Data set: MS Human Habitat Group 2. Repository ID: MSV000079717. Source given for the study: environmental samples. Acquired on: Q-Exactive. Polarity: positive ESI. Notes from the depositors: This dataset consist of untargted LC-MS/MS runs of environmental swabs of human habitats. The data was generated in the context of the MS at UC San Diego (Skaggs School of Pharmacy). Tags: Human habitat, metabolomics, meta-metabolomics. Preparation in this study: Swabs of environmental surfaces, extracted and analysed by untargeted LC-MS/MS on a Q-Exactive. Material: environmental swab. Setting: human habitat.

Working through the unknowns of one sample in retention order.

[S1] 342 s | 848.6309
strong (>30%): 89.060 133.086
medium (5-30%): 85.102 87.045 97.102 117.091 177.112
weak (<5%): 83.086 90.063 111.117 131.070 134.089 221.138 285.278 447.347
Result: C42H90NO15+; most likely C42H86O15 as [M+NH4]+. No structure assigned. Confidence 0.78.
Peak formulas, by exact mass: 285.278 C18H37O2+; 177.112 C8H17O4+; 131.070 C6H11O3+; 117.091 C6H13O2+; 97.102 C7H13+; 89.060 C4H9O2+; 87.045 C4H7O2+; 85.102 C6H13+
Structure candidates for C42H86O15 [M+NH4]+, most likely first: CCCCCCCCCCCCCCOCCOCCOCCOCCOCCOCCOCCOCCOCCOCCOCCOCCOCCOCCO 0.47; none of these 0.53

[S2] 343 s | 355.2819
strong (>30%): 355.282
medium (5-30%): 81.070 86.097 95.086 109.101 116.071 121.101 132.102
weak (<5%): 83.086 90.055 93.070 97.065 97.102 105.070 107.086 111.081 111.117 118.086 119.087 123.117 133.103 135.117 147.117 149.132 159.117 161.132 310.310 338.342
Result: By mass alone: 149.132 C11H17+, 147.117 C11H15+, 135.117 C10H15+, 123.117 C9H15+, 118.086 C5H12NO2+, 116.071 C5H10NO2+, 111.117 C8H15+, 111.081 C7H11O+, 109.101 C8H13+, 107.086 C8H11+, 105.070 C8H9+, 97.102 C7H13+, 97.065 C6H9O+, 95.086 C7H11+, 93.070 C7H9+, 90.055 C3H8NO2+, 86.097 C5H12N+, 83.086 C6H11+, 81.070 C6H9+. Often a marker: 86.097 (leucine or isoleucine immonium); isomers are possible.

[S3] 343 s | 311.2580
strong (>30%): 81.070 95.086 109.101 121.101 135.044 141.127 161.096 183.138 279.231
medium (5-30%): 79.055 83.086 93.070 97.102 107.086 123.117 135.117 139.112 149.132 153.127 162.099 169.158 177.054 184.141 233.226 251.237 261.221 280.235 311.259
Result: Probably FA 18:2;O methyl ester, C19H34O3, as [M+H]+. Confidence 0.77.
Peak formulas, by exact mass: 311.259 C19H35O3+ precursor; 279.231 C18H31O2+ (loss of CH4O); 261.221 C18H29O+ (loss of CH6O2); 251.237 C17H31O+ (loss of C2H4O2); 233.226 C17H29+ (loss of C2H6O3); 183.138 C11H19O2+; 169.158 C11H21O+; 161.096 C11H13O+; 153.127 C10H17O+; 149.132 C11H17+; 141.127 C9H17O+; 139.112 C9H15O+; 135.117 C10H15+; 123.117 C9H15+; 109.101 C8H13+; 107.086 C8H11+; 97.102 C7H13+; 95.086 C7H11+; 93.070 C7H9+; 83.086 C6H11+; 81.070 C6H9+; 79.055 C6H7+
